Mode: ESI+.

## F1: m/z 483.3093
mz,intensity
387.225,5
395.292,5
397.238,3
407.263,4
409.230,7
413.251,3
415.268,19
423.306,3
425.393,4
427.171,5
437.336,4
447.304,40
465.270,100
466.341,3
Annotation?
Composition C30H43O5+; not identified further. A better scan would help confirm this. Some main peaks are unassigned, so the spectrum may be mixed. It comes off at 5.8 min.

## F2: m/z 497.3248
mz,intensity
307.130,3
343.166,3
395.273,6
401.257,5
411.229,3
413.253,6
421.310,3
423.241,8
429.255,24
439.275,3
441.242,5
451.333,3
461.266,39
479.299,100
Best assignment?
Composition C31H45O5+; not identified further. A better scan would help confirm this. Some main peaks are unassigned, so the spectrum may be mixed. It comes off at 6.2 min.

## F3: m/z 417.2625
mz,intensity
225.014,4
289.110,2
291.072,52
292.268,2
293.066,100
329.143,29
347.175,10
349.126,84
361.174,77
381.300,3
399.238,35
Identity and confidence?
Composition C25H37O5+; not identified further. A better scan would help confirm this. Some main peaks are unassigned, so the spectrum may be mixed. It comes off at 6.3 min.

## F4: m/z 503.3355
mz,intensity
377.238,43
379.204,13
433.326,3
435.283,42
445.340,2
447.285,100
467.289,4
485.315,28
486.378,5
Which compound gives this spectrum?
Composition C30H47O6+; not identified further. A better scan would help confirm this. Some main peaks are unassigned, so the spectrum may be mixed. It comes off at 5.8 min.

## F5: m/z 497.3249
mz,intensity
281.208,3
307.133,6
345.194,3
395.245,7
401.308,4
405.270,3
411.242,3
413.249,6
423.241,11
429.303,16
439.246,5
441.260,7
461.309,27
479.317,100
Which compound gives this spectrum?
Composition C31H45O5+; not identified further. A better scan would help confirm this. It comes off at 6.0 min.

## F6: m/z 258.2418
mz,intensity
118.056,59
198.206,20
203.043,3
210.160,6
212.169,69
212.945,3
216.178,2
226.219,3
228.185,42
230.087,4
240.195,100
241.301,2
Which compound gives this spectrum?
Best ion formula, uncertain: C15H32NO2+. Some main peaks are unassigned, so the spectrum may be mixed. It comes off at 5.8 min.

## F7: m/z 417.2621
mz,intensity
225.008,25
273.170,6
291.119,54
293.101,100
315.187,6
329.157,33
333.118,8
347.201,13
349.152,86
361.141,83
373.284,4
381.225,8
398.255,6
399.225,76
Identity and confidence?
Composition C25H37O5+; not identified further. A better scan would help confirm this. Some main peaks are unassigned, so the spectrum may be mixed. It comes off at 6.2 min.

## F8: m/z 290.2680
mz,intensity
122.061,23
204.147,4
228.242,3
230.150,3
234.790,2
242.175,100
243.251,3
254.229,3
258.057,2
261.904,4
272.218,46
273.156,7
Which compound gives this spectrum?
Best ion formula, uncertain: C16H36NO3+. A better scan would help confirm this. Some main peaks are unassigned, so the spectrum may be mixed. It comes off at 6.2 min.

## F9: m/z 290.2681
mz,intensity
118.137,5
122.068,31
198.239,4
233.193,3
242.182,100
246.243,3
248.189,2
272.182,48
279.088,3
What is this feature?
Best ion formula, uncertain: C16H36NO3+. A better scan would help confirm this. Some main peaks are unassigned, so the spectrum may be mixed. It comes off at 5.7 min.

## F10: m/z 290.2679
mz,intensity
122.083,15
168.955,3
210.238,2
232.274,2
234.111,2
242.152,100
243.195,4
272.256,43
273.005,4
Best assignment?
Best ion formula, uncertain: C16H36NO3+. A better scan would help confirm this. Some main peaks are unassigned, so the spectrum may be mixed. It comes off at 6.0 min.

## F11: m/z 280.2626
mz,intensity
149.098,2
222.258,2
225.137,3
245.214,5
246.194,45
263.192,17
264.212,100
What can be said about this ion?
Composition C18H34NO+; not identified further. A better scan would help confirm this. Some main peaks are unassigned, so the spectrum may be mixed. It comes off at 6.1 min.

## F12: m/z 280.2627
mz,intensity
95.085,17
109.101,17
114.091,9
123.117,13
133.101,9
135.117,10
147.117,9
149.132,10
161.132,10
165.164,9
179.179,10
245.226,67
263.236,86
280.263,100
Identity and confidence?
Main product ions: 263.236 C18H31O+, 245.226 C18H29+. Tentatively the lipid FA 18:2 amide (C18H33NO, [M+H]+). It comes off at 6.1 min.

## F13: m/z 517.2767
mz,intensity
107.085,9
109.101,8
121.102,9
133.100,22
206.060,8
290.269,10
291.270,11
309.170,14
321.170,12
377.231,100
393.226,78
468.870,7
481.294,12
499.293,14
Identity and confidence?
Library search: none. No formula scored well. By mass alone: 133.100 C10H13+, 109.101 C8H13+, 107.085 C8H11+. It comes off at 6.1 min.

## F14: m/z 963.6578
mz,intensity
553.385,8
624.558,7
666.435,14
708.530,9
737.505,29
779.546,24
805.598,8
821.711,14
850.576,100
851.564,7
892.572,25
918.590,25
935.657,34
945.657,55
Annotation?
Ion C48H87N10O10+, likely [2M+H]+ of C24H43N5O5; structure open. Another ion of the same compound would help confirm this. It comes off at 5.8 min.

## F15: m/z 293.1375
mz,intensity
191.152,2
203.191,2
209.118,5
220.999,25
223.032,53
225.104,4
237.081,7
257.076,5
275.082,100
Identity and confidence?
Composition C16H21O5+; not identified further. A better scan would help confirm this. Some main peaks are unassigned, so the spectrum may be mixed. It comes off at 6.3 min.

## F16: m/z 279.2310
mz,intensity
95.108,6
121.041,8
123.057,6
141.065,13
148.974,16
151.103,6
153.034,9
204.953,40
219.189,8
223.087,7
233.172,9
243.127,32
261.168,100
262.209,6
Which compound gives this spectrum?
Best ion formula, uncertain: C18H31O2+. Another ion of the same compound would help confirm this. Some main peaks are unassigned, so the spectrum may be mixed. It comes off at 6.2 min.

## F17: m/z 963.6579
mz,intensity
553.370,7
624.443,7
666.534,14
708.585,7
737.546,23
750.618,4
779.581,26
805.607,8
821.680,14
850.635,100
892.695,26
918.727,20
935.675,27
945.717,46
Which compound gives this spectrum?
Ion C48H87N10O10+, likely [2M+H]+ of C24H43N5O5; structure open. Class: Carboxylic acids and derivatives. Another ion of the same compound would help confirm this. It comes off at 5.6 min.

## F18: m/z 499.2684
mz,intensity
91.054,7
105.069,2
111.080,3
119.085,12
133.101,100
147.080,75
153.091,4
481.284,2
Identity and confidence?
Best ion formula, uncertain: C29H39O7+. It comes off at 5.9 min.

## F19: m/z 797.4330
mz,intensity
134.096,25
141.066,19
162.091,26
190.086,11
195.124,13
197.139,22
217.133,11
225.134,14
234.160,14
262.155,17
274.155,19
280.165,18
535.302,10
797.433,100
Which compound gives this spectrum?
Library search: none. No formula scored well. By mass alone: 141.066 C6H9N2O2+, 134.096 C9H12N+. It comes off at 6.0 min.

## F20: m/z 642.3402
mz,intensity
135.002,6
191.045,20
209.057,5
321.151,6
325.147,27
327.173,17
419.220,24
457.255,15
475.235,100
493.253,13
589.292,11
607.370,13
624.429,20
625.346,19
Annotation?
Composition C39H48NO7+; not identified further. Class: Benzene and substituted derivatives. A better scan would help confirm this. It comes off at 6.2 min.

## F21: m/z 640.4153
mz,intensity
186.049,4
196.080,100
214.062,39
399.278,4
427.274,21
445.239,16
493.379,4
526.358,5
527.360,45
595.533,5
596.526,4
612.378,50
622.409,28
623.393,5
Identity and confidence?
Tentatively Enniatin B, CC(C)C1OC(=O)C(C(C)C)N(C)C(=O)C(C(C)C)OC(=O)C(C(C)C)N(C)C(=O)C(C(C)C)OC(=O)C(C(C)C)N(C)C1=O (C33H57N3O9, [M+H]+). Class: Peptidomimetics. A better scan would help confirm this. It comes off at 6.0 min.
Candidates for C33H57N3O9 [M+H]+, with the chance of each: Enniatin B, CC(C)C1OC(=O)C(C(C)C)N(C)C(=O)C(C(C)C)OC(=O)C(C(C)C)N(C)C(=O)C(C(C)C)OC(=O)C(C(C)C)N(C)C1=O (0.59) | CCC(C)C1OC(=O)C(C(C)C)NC(=O)C(C(C)C)OC(=O)C(C(C)C)N(C)C(=O)C(C(C)C)OC(=O)C(C(C)C)N(C)C1=O (0.05) | CCCC1OC(=O)C(C(C)C)N(C)C(=O)C(CCC)OC(=O)C(C(C)C)N(C)C(=O)C(CCC)OC(=O)C(C(C)C)N(C)C1=O (0.05) | other (0.31)

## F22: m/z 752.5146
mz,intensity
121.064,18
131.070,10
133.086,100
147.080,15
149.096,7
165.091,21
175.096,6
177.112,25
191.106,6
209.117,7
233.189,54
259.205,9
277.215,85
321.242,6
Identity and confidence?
Fragments: 277.215 C18H29O2+, 233.189 C16H25O+, 177.112 C8H17O4+, 165.091 C10H13O2+, 133.086 C6H13O3+, 121.064 C8H9O+. [M+NH4]+ of C38H70O13; a weak lead is CC(C)(C)CC(C)(C)c1ccc(OCCOCCOCCOCCOCCOCCOCCOCCOCCOCCOCCOCCO)cc1 or something close to it. It comes off at 5.7 min.
Candidates for C38H70O13 [M+NH4]+, with the chance of each: CC(C)(C)CC(C)(C)c1ccc(OCCOCCOCCOCCOCCOCCOCCOCCOCCOCCOCCOCCO)cc1 (0.42) | CCCCCCCCc1ccc(OCCOCCOCCOCCOCCOCCOCCOCCOCCOCCOCCOCCO)cc1 (0.17) | other (0.41)

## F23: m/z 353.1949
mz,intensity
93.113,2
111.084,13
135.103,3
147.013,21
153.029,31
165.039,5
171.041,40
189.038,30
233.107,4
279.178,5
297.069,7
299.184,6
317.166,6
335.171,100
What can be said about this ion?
Composition C19H29O6+; not identified further. A better scan would help confirm this. Some main peaks are unassigned, so the spectrum may be mixed. It comes off at 6.3 min.

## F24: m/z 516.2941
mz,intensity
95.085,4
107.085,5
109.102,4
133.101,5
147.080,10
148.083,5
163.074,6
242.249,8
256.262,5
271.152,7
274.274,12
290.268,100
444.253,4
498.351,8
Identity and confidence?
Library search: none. No formula scored well. By mass alone: 133.101 C10H13+, 107.085 C8H11+. It comes off at 6.0 min.

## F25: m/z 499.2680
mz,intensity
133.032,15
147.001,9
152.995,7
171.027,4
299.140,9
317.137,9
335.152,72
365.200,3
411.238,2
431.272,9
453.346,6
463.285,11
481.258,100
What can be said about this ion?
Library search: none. No formula scored well. Precursor loses H2O to 481.258. It comes off at 6.1 min.

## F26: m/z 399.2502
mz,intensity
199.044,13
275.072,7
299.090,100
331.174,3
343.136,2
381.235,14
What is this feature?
Composition C18H40O7P+; not identified further. A better scan would help confirm this. Some main peaks are unassigned, so the spectrum may be mixed. It comes off at 6.1 min.

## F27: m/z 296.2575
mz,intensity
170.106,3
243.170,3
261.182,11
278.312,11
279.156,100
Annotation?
Composition C18H34NO2+; not identified further. A better scan would help confirm this. Some main peaks are unassigned, so the spectrum may be mixed. It comes off at 6.0 min.

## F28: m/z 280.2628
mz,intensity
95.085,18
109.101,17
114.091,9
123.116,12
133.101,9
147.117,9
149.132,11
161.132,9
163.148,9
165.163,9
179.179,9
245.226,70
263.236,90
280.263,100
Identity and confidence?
Tentatively the lipid FA 18:2 amide (C18H33NO, [M+H]+). It comes off at 5.7 min.

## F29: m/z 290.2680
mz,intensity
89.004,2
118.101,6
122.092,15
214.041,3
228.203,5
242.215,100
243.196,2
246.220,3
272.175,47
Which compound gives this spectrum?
Best ion formula, uncertain: C16H36NO3+. A better scan would help confirm this. Some main peaks are unassigned, so the spectrum may be mixed. It comes off at 5.9 min.

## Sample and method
Source given for the study: soil microbial community
Instrument: LTQ Orbitrap Velos Pro
Study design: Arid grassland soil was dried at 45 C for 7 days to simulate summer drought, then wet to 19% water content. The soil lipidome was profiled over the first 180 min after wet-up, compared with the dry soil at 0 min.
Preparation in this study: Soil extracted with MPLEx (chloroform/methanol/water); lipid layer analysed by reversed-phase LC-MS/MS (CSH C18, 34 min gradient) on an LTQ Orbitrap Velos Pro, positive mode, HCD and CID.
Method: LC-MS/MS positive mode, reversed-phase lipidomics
Time: 0 min after wet-up
Material: arid grassland soil
Treatment: dry soil, no rewetting
Title: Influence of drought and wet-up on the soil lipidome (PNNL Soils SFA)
Keywords: soil lipidomics, drought, wet-up
Repository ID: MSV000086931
